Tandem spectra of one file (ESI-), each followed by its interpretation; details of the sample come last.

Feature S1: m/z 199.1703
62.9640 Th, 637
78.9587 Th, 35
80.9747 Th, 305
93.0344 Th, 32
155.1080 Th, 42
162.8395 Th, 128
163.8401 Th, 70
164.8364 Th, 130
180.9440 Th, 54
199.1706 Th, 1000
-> Likely formula C12H24O2 ([M-H]-, ion C12H23O2-). The spectrum may be mixed. Retention time: 6.9 min. Energy setting: 40.

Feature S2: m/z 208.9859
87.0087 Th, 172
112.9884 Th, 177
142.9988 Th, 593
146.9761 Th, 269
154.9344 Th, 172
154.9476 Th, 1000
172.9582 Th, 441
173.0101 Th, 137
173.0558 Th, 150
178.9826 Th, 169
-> Ion formula probably C6H6ClO6-. Another ion of the same compound would help confirm this. Some main peaks are unassigned, so the spectrum may be mixed. The spectrum may be mixed. Retention time: 6.9 min. Energy setting: 40.

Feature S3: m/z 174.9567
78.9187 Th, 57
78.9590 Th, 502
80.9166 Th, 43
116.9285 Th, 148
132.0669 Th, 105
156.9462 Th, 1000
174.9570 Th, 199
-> Likely Medronic acid, O=P(O)(O)CP(=O)(O)O (CH6O6P2, [M-H]-). Class: Organic phosphonic acids and derivatives. A better scan would help confirm this. Retention time: 6.9 min. Energy setting: 40.
Assigned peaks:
174.9570: precursor
156.9462: CH3O5P2- (loss of H2O)
78.9590: O3P- metaphosphate
Candidates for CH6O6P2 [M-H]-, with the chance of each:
Medronic acid, O=P(O)(O)CP(=O)(O)O 71%
[hydroxy(hydroxymethyl)phosphoryl]phosphonic acid, O=P(O)(O)P(=O)(O)CO 6%
other 23%

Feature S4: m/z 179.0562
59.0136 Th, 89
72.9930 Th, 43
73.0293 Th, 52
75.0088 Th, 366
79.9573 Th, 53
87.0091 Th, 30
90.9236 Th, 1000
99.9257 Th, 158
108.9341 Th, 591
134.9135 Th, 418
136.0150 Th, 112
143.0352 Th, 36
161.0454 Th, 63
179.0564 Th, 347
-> Likely formula C6H12O6 ([M-H]-, ion C6H11O6-). The spectrum may be mixed. Retention time: 6.9 min. Energy setting: 40.

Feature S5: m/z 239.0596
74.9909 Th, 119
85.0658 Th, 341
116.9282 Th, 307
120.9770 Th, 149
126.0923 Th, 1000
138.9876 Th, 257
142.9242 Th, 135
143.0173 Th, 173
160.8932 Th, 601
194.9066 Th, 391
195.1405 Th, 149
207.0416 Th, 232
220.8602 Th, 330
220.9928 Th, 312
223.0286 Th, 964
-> Ion formula probably C11H12ClN2O2-. Another ion of the same compound would help confirm this. The spectrum may be mixed. Retention time: 7.0 min. Energy setting: 40.

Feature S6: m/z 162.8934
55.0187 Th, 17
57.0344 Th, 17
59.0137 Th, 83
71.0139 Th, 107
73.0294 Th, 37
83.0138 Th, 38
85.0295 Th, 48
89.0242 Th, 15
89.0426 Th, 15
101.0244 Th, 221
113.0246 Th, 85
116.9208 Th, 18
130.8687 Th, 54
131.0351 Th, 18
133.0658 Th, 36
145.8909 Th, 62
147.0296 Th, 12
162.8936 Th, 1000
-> No formula scored well. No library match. The spectrum may be mixed. Retention time: 7.0 min. Energy setting: 40.

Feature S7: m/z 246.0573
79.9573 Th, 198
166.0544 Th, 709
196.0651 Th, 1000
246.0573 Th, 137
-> Tentative formulas, best first: C7H17ClNO4S- 0.42. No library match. Retention time: 7.0 min. Energy setting: 40.

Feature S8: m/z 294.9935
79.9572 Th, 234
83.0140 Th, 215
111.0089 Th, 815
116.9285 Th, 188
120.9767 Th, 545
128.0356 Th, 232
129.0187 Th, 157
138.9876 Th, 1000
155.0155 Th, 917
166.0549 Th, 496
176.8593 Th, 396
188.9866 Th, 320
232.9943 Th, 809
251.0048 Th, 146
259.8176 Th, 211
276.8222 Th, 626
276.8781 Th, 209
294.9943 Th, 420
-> Reads as inorganic or metal-containing ion. A better scan would help confirm this. Retention time: 7.0 min. Energy setting: 40.

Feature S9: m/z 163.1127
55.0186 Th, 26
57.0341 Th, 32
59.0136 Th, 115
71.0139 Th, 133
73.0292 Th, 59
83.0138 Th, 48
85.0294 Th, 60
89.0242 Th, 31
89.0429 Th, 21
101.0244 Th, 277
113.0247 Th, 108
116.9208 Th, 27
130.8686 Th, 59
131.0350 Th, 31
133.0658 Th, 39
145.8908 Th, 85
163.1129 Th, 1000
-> Ion formula probably C11H15O-. This spectrum alone may not be enough to confirm it. The spectrum may be mixed. Retention time: 7.0 min. Energy setting: 40.

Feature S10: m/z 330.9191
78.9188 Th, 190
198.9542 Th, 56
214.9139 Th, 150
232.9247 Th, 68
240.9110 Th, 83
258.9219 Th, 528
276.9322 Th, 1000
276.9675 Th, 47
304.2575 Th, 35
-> Reads as inorganic or metal-containing ion. Retention time: 7.0 min. Energy setting: 40.

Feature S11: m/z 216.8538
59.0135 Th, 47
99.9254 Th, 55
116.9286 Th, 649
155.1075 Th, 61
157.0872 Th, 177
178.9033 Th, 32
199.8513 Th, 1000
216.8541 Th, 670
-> Reads as inorganic or metal-containing ion. Retention time: 7.0 min. Energy setting: 40.

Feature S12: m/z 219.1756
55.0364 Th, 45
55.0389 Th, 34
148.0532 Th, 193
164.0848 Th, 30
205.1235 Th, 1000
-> Ion formula probably C15H23O-. Some main peaks are unassigned, so the spectrum may be mixed. Retention time: 7.0 min. Energy setting: 40.

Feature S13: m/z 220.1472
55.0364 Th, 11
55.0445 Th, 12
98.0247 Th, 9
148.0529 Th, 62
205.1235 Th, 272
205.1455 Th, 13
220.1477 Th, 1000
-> Tentative formulas, best first: C10H23NO2P- 0.11. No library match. The spectrum may be mixed. Retention time: 7.0 min. Energy setting: 40.

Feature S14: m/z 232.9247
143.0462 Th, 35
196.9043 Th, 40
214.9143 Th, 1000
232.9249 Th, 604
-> Reads as inorganic or metal-containing ion. A better scan would help confirm this. Retention time: 7.0 min. Energy setting: 40.

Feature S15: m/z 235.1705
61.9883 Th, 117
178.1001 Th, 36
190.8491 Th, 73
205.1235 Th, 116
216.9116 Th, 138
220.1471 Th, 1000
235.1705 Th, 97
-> Tentative formulas, best first: C15H23O2- 0.70. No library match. Retention time: 7.0 min. Energy setting: 40.

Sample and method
Mass spectrometer: Thermo Q Exactive HF-X Orbitrap
Sample: run type: pooled QC; method: negative ion data-dependent MS/MS; chromatography: HILIC; SeQuant ZIC- pHILIC (150 x 2.1mm,5um); material: Blood (serum)
Data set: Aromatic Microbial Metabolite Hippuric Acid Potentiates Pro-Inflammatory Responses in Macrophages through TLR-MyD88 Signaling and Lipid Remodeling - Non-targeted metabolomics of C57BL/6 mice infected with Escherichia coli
